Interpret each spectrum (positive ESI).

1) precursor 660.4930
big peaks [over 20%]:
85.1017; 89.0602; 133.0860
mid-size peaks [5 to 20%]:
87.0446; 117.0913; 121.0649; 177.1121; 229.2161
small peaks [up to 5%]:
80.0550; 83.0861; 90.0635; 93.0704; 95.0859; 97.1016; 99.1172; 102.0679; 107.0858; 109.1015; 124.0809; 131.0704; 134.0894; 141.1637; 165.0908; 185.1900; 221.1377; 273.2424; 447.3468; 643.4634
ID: [M+NH4]+ of C32H66O12; a weak lead is CCCCCCCCCCOCCOCCOCCOCCOCCOCCOCCOCCOCCOCCOCCO or something close to it. Likely class: Organooxygen compounds. RT = 318 s.
Annotated peaks: 229.2161: C14H29O2+; 177.1121: C8H17O4+; 133.0860: C6H13O3+; 131.0704: C6H11O3+; 121.0649: C8H9O+; 117.0913: C6H13O2+; 89.0602: C4H9O2+; 87.0446: C4H7O2+; 85.1017: C6H13+
Candidates for C32H66O12 [M+NH4]+, with the chance of each: CCCCCCCCCCOCCOCCOCCOCCOCCOCCOCCOCCOCCOCCOCCO, p=57%; other, p=43%

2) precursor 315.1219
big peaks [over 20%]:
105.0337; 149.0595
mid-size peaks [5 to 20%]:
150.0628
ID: [M+H]+ of C18H18O5; probably Diethylene glycol dibenzoate, O=C(OCCOCCOC(=O)c1ccccc1)c1ccccc1 or a near isomer. RT = 302 s.
Annotated peaks: 149.0595: C9H9O2+ (C9H10O3 lost); 105.0337: C7H5O+
Candidates for C18H18O5 [M+H]+, with the chance of each: Diethylene glycol dibenzoate, O=C(OCCOCCOC(=O)c1ccccc1)c1ccccc1, p=42%; other, p=58%

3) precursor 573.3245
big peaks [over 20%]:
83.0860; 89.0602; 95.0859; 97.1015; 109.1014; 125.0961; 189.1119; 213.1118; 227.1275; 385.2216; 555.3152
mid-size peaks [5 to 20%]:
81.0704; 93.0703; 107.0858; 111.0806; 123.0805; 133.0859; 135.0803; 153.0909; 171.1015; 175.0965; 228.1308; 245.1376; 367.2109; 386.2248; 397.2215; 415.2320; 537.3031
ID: Candidate ion formulas, none certain: C29H49O11+ (97% of fragment height); C27H50NaO11+ (97% of fragment height). Under C29H49O11+: assigned ions: 555.3152 C29H47O10+, 415.2320 C21H35O8+, 397.2215 C21H33O7+, 385.2216 C20H33O7+, 367.2109 C20H31O6+, 245.1376 C12H21O5+, 227.1275 C12H19O4+, 213.1118 C11H17O4+, 189.1119 C9H17O4+, 175.0965 C8H15O4+, 171.1015 C9H15O3+, 153.0909 C9H13O2+, 135.0803 C9H11O+, 133.0859 C6H13O3+, 125.0961 C8H13O+, 123.0805 C8H11O+, 111.0806 C7H11O+, 109.1014 C8H13+, 107.0858 C8H11+, 97.1015 C7H13+, 95.0859 C7H11+, 93.0703 C7H9+, 89.0602 C4H9O2+, 83.0860 C6H11+, 81.0704 C6H9+. Neutral losses: H2O to 555.3152, 2 H2O to 537.3031. RT = 298 s

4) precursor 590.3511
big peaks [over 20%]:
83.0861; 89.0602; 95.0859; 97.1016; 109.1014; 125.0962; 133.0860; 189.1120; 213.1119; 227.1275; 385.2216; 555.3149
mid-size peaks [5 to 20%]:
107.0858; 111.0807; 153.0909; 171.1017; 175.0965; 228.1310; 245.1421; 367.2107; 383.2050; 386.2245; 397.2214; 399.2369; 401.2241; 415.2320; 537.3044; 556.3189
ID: Neutral losses: H2O + NH3 to 555.3149. Small ions: 171.1017 C9H15O3+, 133.0860 C6H13O3+, 125.0962 C8H13O+, 111.0807 C7H11O+, 109.1014 C8H13+, 107.0858 C8H11+, 97.1016 C7H13+, 95.0859 C7H11+, 89.0602 C4H9O2+, 83.0861 C6H11+. RT = 301 s

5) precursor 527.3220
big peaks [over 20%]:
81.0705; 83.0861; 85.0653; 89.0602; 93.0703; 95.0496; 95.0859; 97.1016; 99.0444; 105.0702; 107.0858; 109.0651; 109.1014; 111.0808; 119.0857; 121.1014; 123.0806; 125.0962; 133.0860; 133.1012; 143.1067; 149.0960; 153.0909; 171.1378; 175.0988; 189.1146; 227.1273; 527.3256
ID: Tentative composition C28H47O9+. Another ion of the same compound would help confirm this. RT = 299 s.
Annotated peaks: 527.3256: C28H47O9+ (precursor); 227.1273: C12H19O4+; 171.1378: C10H19O2+; 153.0909: C9H13O2+; 149.0960: C10H13O+; 143.1067: C8H15O2+; 133.1012: C10H13+; 133.0860: C6H13O3+; 125.0962: C8H13O+; 123.0806: C8H11O+; 121.1014: C9H13+; 119.0857: C9H11+; 111.0808: C7H11O+; 109.1014: C8H13+; 109.0651: C7H9O+; 107.0858: C8H11+; 105.0702: C8H9+; 99.0444: C5H7O2+; 97.1016: C7H13+; 95.0859: C7H11+; 95.0496: C6H7O+; 93.0703: C7H9+; 89.0602: C4H9O2+; 85.0653: C5H9O+; 83.0861: C6H11+; 81.0705: C6H9+

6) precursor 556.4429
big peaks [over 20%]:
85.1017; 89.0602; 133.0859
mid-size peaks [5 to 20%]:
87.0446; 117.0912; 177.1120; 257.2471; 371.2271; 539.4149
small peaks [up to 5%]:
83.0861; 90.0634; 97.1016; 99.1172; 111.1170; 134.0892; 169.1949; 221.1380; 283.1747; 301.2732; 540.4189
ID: [M+NH4]+ of C28H58O9; a weak lead is Octaethylene glycol monododecyl ether, CCCCCCCCCCCCOCCOCCOCCOCCOCCOCCOCCOCCO or something close to it. Likely class: Organooxygen compounds. RT = 329 s.
Annotated peaks: 539.4149: C28H59O9+ (NH3 lost); 371.2271: C16H35O9+ (C12H27N lost); 257.2471: C16H33O2+; 177.1120: C8H17O4+; 133.0859: C6H13O3+; 117.0912: C6H13O2+; 89.0602: C4H9O2+; 87.0446: C4H7O2+; 85.1017: C6H13+
Candidates for C28H58O9 [M+NH4]+, with the chance of each: Octaethylene glycol monododecyl ether, CCCCCCCCCCCCOCCOCCOCCOCCOCCOCCOCCOCCO, p=58%; other, p=42%

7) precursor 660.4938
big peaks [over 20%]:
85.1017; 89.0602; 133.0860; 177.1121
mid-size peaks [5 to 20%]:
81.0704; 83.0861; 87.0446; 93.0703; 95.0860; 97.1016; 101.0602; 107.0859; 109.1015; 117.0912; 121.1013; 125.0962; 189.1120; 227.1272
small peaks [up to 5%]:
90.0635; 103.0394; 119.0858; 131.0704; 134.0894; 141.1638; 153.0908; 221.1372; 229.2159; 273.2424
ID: Small ions: 133.0860 C6H13O3+, 125.0962 C8H13O+, 121.1013 C9H13+, 117.0912 C6H13O2+, 109.1015 C8H13+, 107.0859 C8H11+, 101.0602 C5H9O2+, 97.1016 C7H13+, 95.0860 C7H11+, 93.0703 C7H9+, 89.0602 C4H9O2+, 87.0446 C4H7O2+, 85.1017 C6H13+, 83.0861 C6H11+, 81.0704 C6H9+. RT = 307 s

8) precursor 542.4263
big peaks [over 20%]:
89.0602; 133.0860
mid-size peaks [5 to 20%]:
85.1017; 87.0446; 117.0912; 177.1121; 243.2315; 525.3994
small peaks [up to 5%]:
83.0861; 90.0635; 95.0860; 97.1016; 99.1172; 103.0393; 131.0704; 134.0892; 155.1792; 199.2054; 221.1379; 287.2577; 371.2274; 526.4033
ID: [M+NH4]+ of C27H56O9; a weak lead is CCCCCCCCCCCOCCOCCOCCOCCOCCOCCOCCOCCO or something close to it. RT = 327 s.
Annotated peaks: 525.3994: C27H57O9+ (NH3 lost); 371.2274: C16H35O9+ (C11H25N lost); 243.2315: C15H31O2+; 177.1121: C8H17O4+; 133.0860: C6H13O3+; 117.0912: C6H13O2+; 97.1016: C7H13+; 89.0602: C4H9O2+; 87.0446: C4H7O2+; 85.1017: C6H13+
Candidates for C27H56O9 [M+NH4]+, with the chance of each: CCCCCCCCCCCOCCOCCOCCOCCOCCOCCOCCOCCO, p=52%; other, p=48%

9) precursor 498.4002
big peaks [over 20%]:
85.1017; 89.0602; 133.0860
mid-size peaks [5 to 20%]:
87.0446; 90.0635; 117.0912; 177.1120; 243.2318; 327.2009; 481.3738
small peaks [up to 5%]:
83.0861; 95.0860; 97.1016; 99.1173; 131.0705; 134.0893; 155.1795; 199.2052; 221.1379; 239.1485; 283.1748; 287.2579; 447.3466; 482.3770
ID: [M+NH4]+ of C25H52O8; a weak lead is CCCCCCCCCCCOCCOCCOCCOCCOCCOCCOCCO or something close to it. RT = 329 s.
Annotated peaks: 481.3738: C25H53O8+ (NH3 lost); 327.2009: C14H31O8+ (C11H25N lost); 243.2318: C15H31O2+; 177.1120: C8H17O4+; 133.0860: C6H13O3+; 117.0912: C6H13O2+; 97.1016: C7H13+; 89.0602: C4H9O2+; 87.0446: C4H7O2+; 85.1017: C6H13+
Candidates for C25H52O8 [M+NH4]+, with the chance of each: CCCCCCCCCCCOCCOCCOCCOCCOCCOCCOCCO, p=56%; other, p=44%

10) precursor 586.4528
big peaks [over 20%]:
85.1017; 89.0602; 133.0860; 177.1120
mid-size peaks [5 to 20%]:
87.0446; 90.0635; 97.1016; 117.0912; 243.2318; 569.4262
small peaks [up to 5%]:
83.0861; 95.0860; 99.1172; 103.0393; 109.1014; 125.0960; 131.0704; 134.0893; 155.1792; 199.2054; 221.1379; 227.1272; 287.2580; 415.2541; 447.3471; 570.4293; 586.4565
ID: [M+NH4]+ of C29H60O10; a weak lead is CCCCCCCCCCCOCCOCCOCCOCCOCCOCCOCCOCCOCCO or something close to it. Likely class: Organooxygen compounds. RT = 328 s.
Annotated peaks: 586.4565: C29H64NO10+ (precursor); 569.4262: C29H61O10+ (NH3 lost); 243.2318: C15H31O2+; 177.1120: C8H17O4+; 133.0860: C6H13O3+; 117.0912: C6H13O2+; 97.1016: C7H13+; 89.0602: C4H9O2+; 87.0446: C4H7O2+; 85.1017: C6H13+
Candidates for C29H60O10 [M+NH4]+, with the chance of each: CCCCCCCCCCCOCCOCCOCCOCCOCCOCCOCCOCCOCCO, p=59%; other, p=41%

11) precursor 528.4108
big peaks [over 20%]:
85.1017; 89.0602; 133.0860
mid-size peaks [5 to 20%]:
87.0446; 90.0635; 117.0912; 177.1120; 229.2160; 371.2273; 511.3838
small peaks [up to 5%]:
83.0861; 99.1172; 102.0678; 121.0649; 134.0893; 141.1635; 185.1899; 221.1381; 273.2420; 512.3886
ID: [M+NH4]+ of C26H54O9; a weak lead is CCCCCCCCCCOCCOCCOCCOCCOCCOCCOCCOCCO or something close to it. RT = 319 s.
Annotated peaks: 511.3838: C26H55O9+ (NH3 lost); 371.2273: C16H35O9+ (C10H23N lost); 273.2420: C16H33O3+; 229.2160: C14H29O2+; 177.1120: C8H17O4+; 133.0860: C6H13O3+; 117.0912: C6H13O2+; 89.0602: C4H9O2+; 87.0446: C4H7O2+; 85.1017: C6H13+
Candidates for C26H54O9 [M+NH4]+, with the chance of each: CCCCCCCCCCOCCOCCOCCOCCOCCOCCOCCOCCO, p=57%; other, p=43%

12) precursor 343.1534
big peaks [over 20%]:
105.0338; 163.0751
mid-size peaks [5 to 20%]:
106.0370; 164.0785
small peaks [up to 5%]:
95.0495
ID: [M+H]+ of C20H22O5; best candidate, uncertain: Di(propylene glycol) dibenzoate, CC(COCC(C)OC(=O)c1ccccc1)OC(=O)c1ccccc1. Likely class: Benzene and substituted derivatives. RT = 323 s.
Annotated peaks: 163.0751: C10H11O2+ (C10H12O3 lost); 105.0338: C7H5O+
Candidates for C20H22O5 [M+H]+, with the chance of each: Di(propylene glycol) dibenzoate, CC(COCC(C)OC(=O)c1ccccc1)OC(=O)c1ccccc1, p=61%; 2-(2-benzoyloxypropoxy)propyl benzoate, CC(COC(=O)c1ccccc1)OCC(C)OC(=O)c1ccccc1, p=11%; 3-(3-benzoyloxypropoxy)propyl benzoate, O=C(OCCCOCCCOC(=O)c1ccccc1)c1ccccc1, p=10%; 2-(1-benzoyloxypropan-2-yloxy)propyl benzoate, CC(COC(=O)c1ccccc1)OC(C)COC(=O)c1ccccc1, p=9%; other, p=9%

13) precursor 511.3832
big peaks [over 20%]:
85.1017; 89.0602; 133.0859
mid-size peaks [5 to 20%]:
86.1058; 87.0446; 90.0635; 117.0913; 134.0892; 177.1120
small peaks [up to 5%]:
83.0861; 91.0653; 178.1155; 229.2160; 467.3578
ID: [M+H]+ of C26H54O9; a weak lead is CCCCCCCCCCOCCOCCOCCOCCOCCOCCOCCOCCO or something close to it. Likely class: Organooxygen compounds. RT = 315 s.
Annotated peaks: 177.1120: C8H17O4+; 133.0859: C6H13O3+; 117.0913: C6H13O2+; 89.0602: C4H9O2+; 87.0446: C4H7O2+; 85.1017: C6H13+
Candidates for C26H54O9 [M+H]+, with the chance of each: CCCCCCCCCCOCCOCCOCCOCCOCCOCCOCCOCCO, p=58%; other, p=42%

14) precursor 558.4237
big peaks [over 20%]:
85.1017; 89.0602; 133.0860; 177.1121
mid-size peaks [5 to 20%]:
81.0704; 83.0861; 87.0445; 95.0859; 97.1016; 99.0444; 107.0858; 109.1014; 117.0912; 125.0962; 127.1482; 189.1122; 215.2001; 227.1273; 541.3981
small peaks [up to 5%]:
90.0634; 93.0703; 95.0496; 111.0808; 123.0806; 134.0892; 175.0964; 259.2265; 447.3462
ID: [M+NH4]+ of C27H56O10; best candidate, uncertain: CCCCCCCCCOCCOCCOCCOCCOCCOCCOCCOCCOCCO. RT = 300 s.
Annotated peaks: 259.2265: C15H31O3+; 227.1273: C12H19O4+; 215.2001: C13H27O2+; 189.1122: C9H17O4+; 177.1121: C8H17O4+; 133.0860: C6H13O3+; 127.1482: C9H19+; 125.0962: C8H13O+; 123.0806: C8H11O+; 117.0912: C6H13O2+; 111.0808: C7H11O+; 109.1014: C8H13+; 107.0858: C8H11+; 99.0444: C5H7O2+; 97.1016: C7H13+; 95.0859: C7H11+; 95.0496: C6H7O+; 93.0703: C7H9+; 89.0602: C4H9O2+; 87.0445: C4H7O2+; 85.1017: C6H13+; 83.0861: C6H11+; 81.0704: C6H9+
Candidates for C27H56O10 [M+NH4]+, with the chance of each: CCCCCCCCCOCCOCCOCCOCCOCCOCCOCCOCCOCCO, p=65%; other, p=35%

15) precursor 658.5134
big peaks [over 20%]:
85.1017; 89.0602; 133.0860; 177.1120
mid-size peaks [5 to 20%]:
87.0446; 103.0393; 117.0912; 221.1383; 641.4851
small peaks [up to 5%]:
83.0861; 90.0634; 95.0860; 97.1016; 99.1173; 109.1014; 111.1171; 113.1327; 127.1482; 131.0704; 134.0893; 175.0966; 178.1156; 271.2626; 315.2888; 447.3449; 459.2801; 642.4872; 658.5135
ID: [M+NH4]+ of C33H68O11; a weak lead is C13-Alcohol-10-ethoxylate, CCCCCCCCCCCCCOCCOCCOCCOCCOCCOCCOCCOCCOCCOCCO or something close to it. RT = 329 s.
Annotated peaks: 658.5135: C33H72NO11+ (precursor); 641.4851: C33H69O11+ (NH3 lost); 221.1383: C10H21O5+; 177.1120: C8H17O4+; 133.0860: C6H13O3+; 131.0704: C6H11O3+; 117.0912: C6H13O2+; 111.1171: C8H15+; 103.0393: C4H7O3+; 97.1016: C7H13+; 89.0602: C4H9O2+; 87.0446: C4H7O2+; 85.1017: C6H13+; 83.0861: C6H11+
Candidates for C33H68O11 [M+NH4]+, with the chance of each: C13-Alcohol-10-ethoxylate, CCCCCCCCCCCCCOCCOCCOCCOCCOCCOCCOCCOCCOCCOCCO, p=41%; CC(C)CCCCCCCCCCOCCOCCOCCOCCOCCOCCOCCOCCOCCOCCO, p=5%; other, p=54%

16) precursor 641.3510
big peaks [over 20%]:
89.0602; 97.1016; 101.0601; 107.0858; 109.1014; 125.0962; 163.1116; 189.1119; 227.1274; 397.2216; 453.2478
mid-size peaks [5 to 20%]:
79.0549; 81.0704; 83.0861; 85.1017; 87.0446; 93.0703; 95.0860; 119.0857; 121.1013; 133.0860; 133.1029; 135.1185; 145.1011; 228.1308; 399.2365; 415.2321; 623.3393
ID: C33H53O12+; most likely C33H52O12 as [M+H]+. No structure assigned. A better scan would help confirm this. RT = 306 s.
Annotated peaks: 453.2478: C24H37O8+ (C9H16O4 lost); 415.2321: C21H35O8+; 399.2365: C21H35O7+; 397.2216: C21H33O7+; 227.1274: C12H19O4+; 189.1119: C9H17O4+; 163.1116: C11H15O+; 145.1011: C11H13+; 133.0860: C6H13O3+; 125.0962: C8H13O+; 121.1013: C9H13+; 119.0857: C9H11+; 109.1014: C8H13+; 107.0858: C8H11+; 101.0601: C5H9O2+; 97.1016: C7H13+; 95.0860: C7H11+; 93.0703: C7H9+; 89.0602: C4H9O2+; 87.0446: C4H7O2+; 85.1017: C6H13+; 83.0861: C6H11+; 81.0704: C6H9+; 79.0549: C6H7+

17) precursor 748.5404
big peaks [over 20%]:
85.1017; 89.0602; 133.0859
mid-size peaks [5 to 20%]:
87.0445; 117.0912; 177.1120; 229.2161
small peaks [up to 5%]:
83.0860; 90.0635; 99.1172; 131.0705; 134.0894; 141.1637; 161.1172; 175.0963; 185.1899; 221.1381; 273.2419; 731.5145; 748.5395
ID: [M+NH4]+ of C36H74O14; a weak lead is CCCCCCCCCCOCCOCCOCCOCCOCCOCCOCCOCCOCCOCCOCCOCCOCCO or something close to it. Likely class: Organooxygen compounds. RT = 311 s.
Annotated peaks: 748.5395: C36H78NO14+ (precursor); 273.2419: C16H33O3+; 229.2161: C14H29O2+; 177.1120: C8H17O4+; 133.0859: C6H13O3+; 117.0912: C6H13O2+; 89.0602: C4H9O2+; 87.0445: C4H7O2+; 85.1017: C6H13+
Candidates for C36H74O14 [M+NH4]+, with the chance of each: CCCCCCCCCCOCCOCCOCCOCCOCCOCCOCCOCCOCCOCCOCCOCCOCCO, p=58%; other, p=42%

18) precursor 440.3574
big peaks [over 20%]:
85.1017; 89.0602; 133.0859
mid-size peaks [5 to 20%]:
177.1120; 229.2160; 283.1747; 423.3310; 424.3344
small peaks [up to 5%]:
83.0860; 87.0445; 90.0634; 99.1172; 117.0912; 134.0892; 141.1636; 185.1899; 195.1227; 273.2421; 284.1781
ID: [M+NH4]+ of C22H46O7; a weak lead is CCCCCCCCCCOCCOCCOCCOCCOCCOCCO or something close to it. RT = 315 s.
Annotated peaks: 423.3310: C22H47O7+ (NH3 lost); 283.1747: C12H27O7+ (C10H23N lost); 229.2160: C14H29O2+; 177.1120: C8H17O4+; 133.0859: C6H13O3+; 89.0602: C4H9O2+; 85.1017: C6H13+
Candidates for C22H46O7 [M+NH4]+, with the chance of each: CCCCCCCCCCOCCOCCOCCOCCOCCOCCO, p=40%; CC(C)CCCCCCCOCCOCCOCCOCCOCCOCCO, p=6%; other, p=54%

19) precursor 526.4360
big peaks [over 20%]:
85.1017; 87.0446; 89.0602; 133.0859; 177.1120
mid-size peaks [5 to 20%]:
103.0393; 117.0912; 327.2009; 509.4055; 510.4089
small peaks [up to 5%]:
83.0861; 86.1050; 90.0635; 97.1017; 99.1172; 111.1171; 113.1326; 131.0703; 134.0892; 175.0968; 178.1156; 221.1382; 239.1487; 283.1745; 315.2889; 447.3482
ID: Small ions: 133.0859 C6H13O3+, 117.0912 C6H13O2+, 103.0393 C4H7O3+, 89.0602 C4H9O2+, 87.0446 C4H7O2+, 85.1017 C6H13+. RT = 329 s

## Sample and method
Listed for the study as a whole: Homo sapiens, environmental samples
MS platform: Orbitrap (Q-Exactive)
Preparation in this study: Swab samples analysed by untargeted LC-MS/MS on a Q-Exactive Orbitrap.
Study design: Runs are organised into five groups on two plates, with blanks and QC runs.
This injection: material: swab
